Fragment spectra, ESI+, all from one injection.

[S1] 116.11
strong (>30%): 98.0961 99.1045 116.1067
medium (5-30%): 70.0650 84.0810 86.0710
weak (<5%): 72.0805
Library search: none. No formula scored well. Eluted at 523 s.

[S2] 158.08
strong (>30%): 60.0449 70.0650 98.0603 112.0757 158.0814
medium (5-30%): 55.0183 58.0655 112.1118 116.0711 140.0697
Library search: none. No formula scored well. Small ions: 112.0757 C6H10NO+, 98.0603 C5H8NO+, 70.0650 C4H8N+, 60.0449 C2H6NO+, 58.0655 C3H8N+. Eluted at 523 s.

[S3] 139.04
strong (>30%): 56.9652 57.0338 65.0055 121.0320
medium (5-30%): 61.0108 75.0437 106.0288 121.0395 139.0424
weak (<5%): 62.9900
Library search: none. No formula scored well. Small ions: 75.0437 C3H7O2+, 57.0338 C3H5O+. Eluted at 523 s.

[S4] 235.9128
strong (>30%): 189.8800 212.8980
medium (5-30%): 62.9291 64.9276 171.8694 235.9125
Reads as inorganic or metal-containing ion. Estimated probability 0.80. Eluted at 524 s.

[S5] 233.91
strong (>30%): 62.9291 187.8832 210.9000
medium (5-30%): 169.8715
Reads as inorganic or metal-containing ion. Estimated probability 0.80. Eluted at 524 s.

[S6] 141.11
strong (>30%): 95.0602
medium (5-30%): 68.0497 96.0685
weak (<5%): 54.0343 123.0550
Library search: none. No formula scored well. Eluted at 524 s.

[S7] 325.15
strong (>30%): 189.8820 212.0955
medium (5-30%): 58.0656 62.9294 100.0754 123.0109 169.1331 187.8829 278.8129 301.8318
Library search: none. No formula scored well. Small ions: 169.1331 C9H17N2O+, 100.0754 C5H10NO+, 58.0656 C3H8N+. Eluted at 525 s.

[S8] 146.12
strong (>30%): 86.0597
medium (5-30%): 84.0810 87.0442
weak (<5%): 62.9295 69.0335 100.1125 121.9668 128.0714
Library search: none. No formula scored well. Eluted at 525 s.

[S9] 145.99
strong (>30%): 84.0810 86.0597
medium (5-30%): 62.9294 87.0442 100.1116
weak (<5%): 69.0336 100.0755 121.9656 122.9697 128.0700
Probably not a sample metabolite as such: copper adduct ion, CuC4H7N2+. Estimated probability 0.75. Eluted at 526 s.

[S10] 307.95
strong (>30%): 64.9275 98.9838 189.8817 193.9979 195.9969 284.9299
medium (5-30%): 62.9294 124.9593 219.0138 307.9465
Reads as inorganic or metal-containing ion. Estimated probability 0.80. Eluted at 526 s.

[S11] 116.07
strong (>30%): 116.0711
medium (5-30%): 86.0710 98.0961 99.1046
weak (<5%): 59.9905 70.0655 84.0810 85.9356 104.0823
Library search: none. No formula scored well. Small ions: 86.0710 C3H8N3+, 84.0810 C5H10N+, 70.0655 C4H8N+. Eluted at 527 s.

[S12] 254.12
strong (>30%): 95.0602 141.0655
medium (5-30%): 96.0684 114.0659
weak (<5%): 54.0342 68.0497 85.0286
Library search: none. No formula scored well. Eluted at 527 s.

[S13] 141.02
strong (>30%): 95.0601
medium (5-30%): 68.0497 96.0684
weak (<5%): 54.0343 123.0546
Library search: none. No formula scored well. Eluted at 527 s.

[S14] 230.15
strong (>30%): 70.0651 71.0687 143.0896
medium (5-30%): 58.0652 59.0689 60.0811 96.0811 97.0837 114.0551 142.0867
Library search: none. No formula scored well. Small ions: 114.0551 C5H8NO2+, 96.0811 C6H10N+, 70.0651 C4H8N+, 60.0811 C3H10N+, 58.0652 C3H8N+. Eluted at 528 s.

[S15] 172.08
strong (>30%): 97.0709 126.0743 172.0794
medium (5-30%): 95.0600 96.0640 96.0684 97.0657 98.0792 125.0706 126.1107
Ion formula C7H11N2O3+; adduct and structure open. The selected precursor is its M+1 isotope peak. Eluted at 528 s.

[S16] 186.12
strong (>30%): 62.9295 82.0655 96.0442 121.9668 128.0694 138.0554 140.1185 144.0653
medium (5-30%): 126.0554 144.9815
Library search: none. No formula scored well. Eluted at 529 s.

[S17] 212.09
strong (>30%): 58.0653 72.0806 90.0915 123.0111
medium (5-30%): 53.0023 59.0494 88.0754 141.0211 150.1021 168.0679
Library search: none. No formula scored well. Small ions: 90.0915 C4H12NO+, 88.0754 C4H10NO+, 72.0806 C4H10N+, 59.0494 C3H7O+, 58.0653 C3H8N+. Eluted at 530 s.

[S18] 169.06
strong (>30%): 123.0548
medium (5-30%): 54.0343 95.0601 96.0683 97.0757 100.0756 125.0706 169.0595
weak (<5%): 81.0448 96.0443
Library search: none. No formula scored well. Small ions: 125.0706 C6H9N2O+, 123.0548 C6H7N2O+, 100.0756 C5H10NO+, 97.0757 C5H9N2+, 95.0601 C5H7N2+. Eluted at 530 s.

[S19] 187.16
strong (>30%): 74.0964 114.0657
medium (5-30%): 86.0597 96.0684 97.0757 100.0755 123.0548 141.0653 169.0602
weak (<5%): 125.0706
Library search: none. No formula scored well. Eluted at 530 s.

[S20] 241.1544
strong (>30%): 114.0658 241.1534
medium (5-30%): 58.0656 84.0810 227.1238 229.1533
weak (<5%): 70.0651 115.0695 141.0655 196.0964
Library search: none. No formula scored well. Small ions: 84.0810 C5H10N+, 58.0656 C3H8N+. Eluted at 531 s.

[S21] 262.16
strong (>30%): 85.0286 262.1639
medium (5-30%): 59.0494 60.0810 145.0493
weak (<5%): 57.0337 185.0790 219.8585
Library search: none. No formula scored well. Small ions: 85.0286 C4H5O2+, 60.0810 C3H10N+, 59.0494 C3H7O+. Eluted at 531 s.

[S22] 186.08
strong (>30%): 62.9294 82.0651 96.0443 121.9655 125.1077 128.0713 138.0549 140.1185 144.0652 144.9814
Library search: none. No formula scored well. Small ions: 125.1077 C7H13N2+, 82.0651 C5H8N+. Eluted at 532 s.

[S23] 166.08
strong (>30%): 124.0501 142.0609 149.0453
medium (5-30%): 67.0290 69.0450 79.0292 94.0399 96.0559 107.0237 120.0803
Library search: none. No formula scored well. Eluted at 534 s.

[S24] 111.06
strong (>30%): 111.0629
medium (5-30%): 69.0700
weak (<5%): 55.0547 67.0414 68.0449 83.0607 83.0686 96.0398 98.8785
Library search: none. No formula scored well. Eluted at 535 s.

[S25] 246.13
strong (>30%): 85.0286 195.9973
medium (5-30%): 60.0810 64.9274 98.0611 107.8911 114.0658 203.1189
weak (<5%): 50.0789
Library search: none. No formula scored well. Small ions: 60.0810 C3H10N+. Eluted at 536 s.

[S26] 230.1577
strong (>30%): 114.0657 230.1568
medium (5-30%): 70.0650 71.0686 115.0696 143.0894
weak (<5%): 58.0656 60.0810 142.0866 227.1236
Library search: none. No formula scored well. Small ions: 70.0650 C4H8N+. Eluted at 537 s.

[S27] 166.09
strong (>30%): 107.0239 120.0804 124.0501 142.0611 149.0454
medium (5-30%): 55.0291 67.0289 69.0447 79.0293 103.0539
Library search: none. No formula scored well. Eluted at 538 s.

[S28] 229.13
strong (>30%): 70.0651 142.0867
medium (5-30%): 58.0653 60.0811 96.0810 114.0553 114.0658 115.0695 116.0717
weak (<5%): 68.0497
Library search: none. No formula scored well. Small ions: 142.0867 C7H12NO2+, 114.0658 C4H8N3O+, 96.0810 C6H10N+, 70.0651 C4H8N+, 58.0653 C3H8N+. Eluted at 539 s.

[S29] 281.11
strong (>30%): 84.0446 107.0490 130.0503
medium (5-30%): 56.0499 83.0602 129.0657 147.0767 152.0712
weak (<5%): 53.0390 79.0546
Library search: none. No formula scored well. Small ions: 147.0767 C5H11N2O3+, 130.0503 C5H8NO3+, 129.0657 C5H9N2O2+, 107.0490 C7H7O+, 84.0446 C4H6NO+. Eluted at 540 s.

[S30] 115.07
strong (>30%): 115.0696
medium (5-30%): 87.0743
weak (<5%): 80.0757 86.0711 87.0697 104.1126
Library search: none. No formula scored well. Eluted at 540 s.

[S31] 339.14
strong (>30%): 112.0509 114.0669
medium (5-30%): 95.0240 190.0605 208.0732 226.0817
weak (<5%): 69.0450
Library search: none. No formula scored well. Small ions: 112.0509 C4H6N3O+, 95.0240 C4H3N2O+. Eluted at 540 s.

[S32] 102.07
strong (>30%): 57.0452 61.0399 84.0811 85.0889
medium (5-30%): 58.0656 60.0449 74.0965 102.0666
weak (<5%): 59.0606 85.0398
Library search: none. No formula scored well. Eluted at 540 s.

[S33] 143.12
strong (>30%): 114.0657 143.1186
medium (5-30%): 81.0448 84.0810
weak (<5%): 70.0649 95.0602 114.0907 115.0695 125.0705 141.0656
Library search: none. No formula scored well. Small ions: 84.0810 C5H10N+. Eluted at 541 s.

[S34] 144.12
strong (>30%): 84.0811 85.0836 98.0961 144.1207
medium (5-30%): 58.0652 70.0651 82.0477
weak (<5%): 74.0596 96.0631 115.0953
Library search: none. No formula scored well. Eluted at 542 s.

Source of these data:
Sample origin: Homo sapiens
Acquired on: Q Exactive
Study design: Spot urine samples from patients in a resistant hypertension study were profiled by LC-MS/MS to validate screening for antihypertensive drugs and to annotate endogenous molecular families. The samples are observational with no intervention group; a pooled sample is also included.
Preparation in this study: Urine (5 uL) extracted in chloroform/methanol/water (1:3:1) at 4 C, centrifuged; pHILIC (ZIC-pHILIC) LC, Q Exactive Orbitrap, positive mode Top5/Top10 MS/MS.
Method: pHILIC, Q Exactive, positive mode MS/MS
Clinical group: resistant hypertension patients
Extract: chloroform/methanol/water (1:3:1)
Material: urine
Smoking: NonSmoker
Title: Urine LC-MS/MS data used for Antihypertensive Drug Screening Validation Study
Tags: urine, drug screening, metabolomics, antihypertensives, human, metabolism
